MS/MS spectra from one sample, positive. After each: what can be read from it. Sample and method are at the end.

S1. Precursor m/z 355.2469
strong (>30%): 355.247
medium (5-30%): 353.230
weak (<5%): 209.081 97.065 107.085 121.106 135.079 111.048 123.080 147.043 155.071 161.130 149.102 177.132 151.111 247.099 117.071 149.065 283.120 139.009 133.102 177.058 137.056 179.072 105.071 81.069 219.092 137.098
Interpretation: Ion formula probably C18H36NaO5+. Another ion of the same compound would help confirm this. Eluted at 322 s.

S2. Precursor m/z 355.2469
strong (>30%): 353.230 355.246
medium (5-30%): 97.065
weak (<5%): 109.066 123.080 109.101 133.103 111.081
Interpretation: Composition C18H36NaO5+; not identified further. Another ion of the same compound would help confirm this. Eluted at 325 s.

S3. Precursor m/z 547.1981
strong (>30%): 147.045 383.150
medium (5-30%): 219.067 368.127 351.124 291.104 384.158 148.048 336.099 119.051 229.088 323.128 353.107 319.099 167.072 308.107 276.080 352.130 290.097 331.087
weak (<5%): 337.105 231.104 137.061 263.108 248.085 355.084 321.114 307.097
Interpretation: C31H31O9+; most likely C31H30O9 as [M+H]+. No structure assigned. (p = 0.72). Eluted at 326 s.
Peak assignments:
- 119.051 C8H7O+
- 137.061 C8H9O2+
- 147.045 C9H7O2+
- 167.072 C9H11O3+
- 219.067 C12H11O4+
- 229.088 C14H13O3+
- 231.104 C14H15O3+
- 263.108 C18H15O2+
- 291.104 C19H15O3+
- 319.099 C20H15O4+
- 351.124 C21H19O5+
- 353.107 C20H17O6+
- 368.127 C21H20O6+•
- 383.150 C22H23O6+
- 384.158 C22H24O6+•

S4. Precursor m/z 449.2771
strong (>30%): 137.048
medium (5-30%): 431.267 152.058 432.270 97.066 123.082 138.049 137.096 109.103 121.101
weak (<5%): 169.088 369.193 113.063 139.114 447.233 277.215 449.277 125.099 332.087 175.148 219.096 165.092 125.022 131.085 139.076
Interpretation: Precursor loses H2O to 431.267. Small ions: 109.103 C8H13+. No confident formula. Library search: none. Eluted at 327 s.

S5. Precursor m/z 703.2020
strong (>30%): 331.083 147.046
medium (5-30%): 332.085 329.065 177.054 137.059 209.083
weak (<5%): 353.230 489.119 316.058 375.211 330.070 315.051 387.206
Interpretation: Ion formula probably C37H35O14+. (p = 0.51). Eluted at 338 s.
Peak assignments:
- 147.046 C9H7O2+
- 209.083 C11H13O4+
- 331.083 C17H15O7+
- 353.230 C27H29+

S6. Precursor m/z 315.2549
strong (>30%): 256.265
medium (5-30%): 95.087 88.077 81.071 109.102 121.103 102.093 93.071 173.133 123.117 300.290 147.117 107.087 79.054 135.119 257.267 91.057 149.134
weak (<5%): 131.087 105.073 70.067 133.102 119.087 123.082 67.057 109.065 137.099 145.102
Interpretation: C18H35O4+; most likely C18H34O4 as [M+H]+. No structure assigned. Much of the strong signal is not assigned to this ion. Eluted at 350 s.

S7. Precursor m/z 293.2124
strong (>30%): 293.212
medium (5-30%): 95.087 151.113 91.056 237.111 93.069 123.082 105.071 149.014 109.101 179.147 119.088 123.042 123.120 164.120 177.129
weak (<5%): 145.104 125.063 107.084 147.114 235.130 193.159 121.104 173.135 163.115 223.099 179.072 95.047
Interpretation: Composition C18H29O3+; not identified further. Eluted at 404 s.

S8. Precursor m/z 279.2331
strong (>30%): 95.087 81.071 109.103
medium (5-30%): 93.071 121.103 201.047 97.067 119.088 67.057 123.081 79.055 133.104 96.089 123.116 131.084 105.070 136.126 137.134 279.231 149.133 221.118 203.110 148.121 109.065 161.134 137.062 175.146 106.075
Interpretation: Probably FA 18:3, C18H30O2, as [M+H]+. (p = 0.79). Eluted at 410 s.
Peak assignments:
- 79.055 C6H7+
- 81.071 C6H9+
- 93.071 C7H9+
- 95.087 C7H11+
- 97.067 C6H9O+
- 105.070 C8H9+
- 109.065 C7H9O+
- 109.103 C8H13+
- 121.103 C9H13+
- 123.081 C8H11O+
- 137.062 C8H9O2+
- 137.134 C10H17+
- 149.133 C11H17+
- 161.134 C12H17+

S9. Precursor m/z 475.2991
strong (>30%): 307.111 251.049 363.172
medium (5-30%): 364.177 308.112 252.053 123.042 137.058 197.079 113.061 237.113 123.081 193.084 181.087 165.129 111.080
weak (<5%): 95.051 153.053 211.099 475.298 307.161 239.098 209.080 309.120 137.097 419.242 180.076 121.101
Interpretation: C28H44O4P+; most likely C28H43O4P as [M+H]+. No structure assigned. (p = 0.87). Eluted at 500 s.
Ranked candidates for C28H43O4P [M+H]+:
- bis(2,4-ditert-butylphenyl) hydrogen phosphate, CC(C)(C)c1ccc(OP(=O)(O)Oc2ccc(C(C)(C)C)cc2C(C)(C)C)c(C(C)(C)C)c1: 0.44
- bis(2,6-ditert-butylphenyl) hydrogen phosphate, CC(C)(C)c1cccc(C(C)(C)C)c1OP(=O)(O)Oc1c(C(C)(C)C)cccc1C(C)(C)C: 0.07
- bis(4-tert-butylphenyl) 2-ethylhexyl phosphate, CCCCC(CC)COP(=O)(Oc1ccc(C(C)(C)C)cc1)Oc1ccc(C(C)(C)C)cc1: 0.04
- CC(C)(C)CC(C)(C)c1ccc(OP(=O)(O)Oc2ccc(C(C)(C)CC(C)(C)C)cc2)cc1: 0.03
- other: 0.42
Peak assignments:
- 95.051 C6H7O+
- 123.081 C8H11O+
- 137.097 C9H13O+
- 165.129 C11H17O+
- 251.049 C12H12O4P+
- 307.111 C16H20O4P+
- 475.298 C28H44O4P+ (precursor)

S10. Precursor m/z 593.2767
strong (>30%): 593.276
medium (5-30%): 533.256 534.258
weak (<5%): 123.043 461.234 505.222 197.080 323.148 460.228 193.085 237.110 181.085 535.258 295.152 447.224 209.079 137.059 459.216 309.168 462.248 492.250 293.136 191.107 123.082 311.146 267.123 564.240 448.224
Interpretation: Ion formula probably C32H42NaO9+. (p = 0.55). Eluted at 521 s.
Peak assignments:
- 123.043 C5H8NaO2+
- 123.082 C8H11O+
- 137.059 C6H10NaO2+
- 181.085 C8H14NaO3+
- 193.085 C9H14NaO3+
- 197.080 C8H14NaO4+
- 267.123 C12H20NaO5+
- 293.136 C23H17+
- 295.152 C23H19+
- 311.146 C23H19O+
- 459.216 C27H32NaO5+
- 461.234 C27H34NaO5+
- 505.222 C28H34NaO7+
- 533.256 C30H38NaO7+
- 593.276 C32H42NaO9+ (precursor)

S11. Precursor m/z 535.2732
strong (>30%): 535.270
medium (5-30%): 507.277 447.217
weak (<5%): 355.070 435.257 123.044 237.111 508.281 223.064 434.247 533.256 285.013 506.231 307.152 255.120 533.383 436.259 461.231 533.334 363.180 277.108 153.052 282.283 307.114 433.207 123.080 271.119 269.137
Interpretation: Precursor loses CO to 507.277. No confident formula. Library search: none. Eluted at 532 s.

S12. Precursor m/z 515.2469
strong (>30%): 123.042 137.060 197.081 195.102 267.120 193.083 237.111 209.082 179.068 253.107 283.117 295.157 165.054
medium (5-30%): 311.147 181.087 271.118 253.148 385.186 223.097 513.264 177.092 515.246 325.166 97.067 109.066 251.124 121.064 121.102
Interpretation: C23H40NaO11+; most likely C23H40O11 as [M+Na]+. No structure assigned. (p = 0.72). Eluted at 591 s.
Peak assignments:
- 109.066 C7H9O+
- 121.064 C6H10NaO+
- 121.102 C9H13+
- 123.042 C5H8NaO2+
- 137.060 C8H9O2+
- 165.054 C7H10NaO3+
- 181.087 C10H13O3+
- 195.102 C11H15O3+
- 197.081 C8H14NaO4+
- 237.111 C11H18NaO4+
- 253.107 C11H18NaO5+
- 267.120 C21H15+
- 271.118 C11H20NaO6+
- 283.117 C12H20NaO6+
- 295.157 C16H23O5+
- 311.147 C14H24NaO6+
- 385.186 C17H30NaO8+
- 515.246 C23H40NaO11+ (precursor)

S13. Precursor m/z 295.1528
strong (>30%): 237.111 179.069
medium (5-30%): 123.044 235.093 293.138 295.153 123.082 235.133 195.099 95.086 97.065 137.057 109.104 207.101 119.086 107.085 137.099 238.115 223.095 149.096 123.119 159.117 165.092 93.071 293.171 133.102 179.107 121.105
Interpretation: Ion formula probably C12H19N6O3+. The call may need more than this one scan. (p = 0.66). Eluted at 608 s.
Ranked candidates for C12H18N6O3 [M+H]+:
- Puromycin aminonucleoside, CN(C)c1ncnc2c1ncn2C1OC(CO)C(N)C1O: 0.52
- CN(C)c1ncnc2c1ncn2C1OC(CO)C(O)C1N: 0.03
- other: 0.45
Peak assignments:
- 93.071 C7H9+
- 95.086 C7H11+
- 97.065 C6H9O+
- 107.085 C8H11+
- 123.082 C8H11O+
- 179.069 C6H7N6O+
- 179.107 C7H11N6+
- 207.101 C8H11N6O+
- 223.095 C8H11N6O2+
- 235.133 C10H15N6O+
- 237.111 C9H13N6O2+
- 295.153 C12H19N6O3+ (precursor)

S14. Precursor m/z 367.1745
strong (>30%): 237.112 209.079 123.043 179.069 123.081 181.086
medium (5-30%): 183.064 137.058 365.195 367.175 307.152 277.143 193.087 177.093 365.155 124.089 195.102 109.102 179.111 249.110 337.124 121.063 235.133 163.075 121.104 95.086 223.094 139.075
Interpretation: Ion formula probably C17H28NaO7+. The call may need more than this one scan. (p = 0.70). Eluted at 611 s.
Peak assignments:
- 95.086 C7H11+
- 109.102 C8H13+
- 121.063 C6H10NaO+
- 123.043 C5H8NaO2+
- 123.081 C8H11O+
- 137.058 C6H10NaO2+
- 139.075 C6H12NaO2+
- 163.075 C8H12NaO2+
- 177.093 C11H13O2+
- 179.069 C8H12NaO3+
- 181.086 C8H14NaO3+
- 183.064 C7H12NaO4+
- 209.079 C9H14NaO4+
- 235.133 C12H20NaO3+
- 237.112 C11H18NaO4+
- 277.143 C14H22NaO4+
- 307.152 C15H24NaO5+
- 367.175 C17H28NaO7+ (precursor)

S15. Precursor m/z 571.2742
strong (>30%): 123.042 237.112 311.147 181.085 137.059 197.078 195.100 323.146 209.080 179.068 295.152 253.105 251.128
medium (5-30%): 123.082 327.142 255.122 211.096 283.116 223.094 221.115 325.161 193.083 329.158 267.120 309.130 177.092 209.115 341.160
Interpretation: Small ions: 123.082 C8H11O+. No confident formula. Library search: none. Eluted at 613 s.

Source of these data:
Source: Zea mays
Acquired on: maXis
Preparation in this study: Foodomics extraction protocol for silage samples; LC-MS on a maXis QTOF instrument.
Run details: material: corn silage; treatment: after ensiling
Project: Corn silage samples 2017-2018
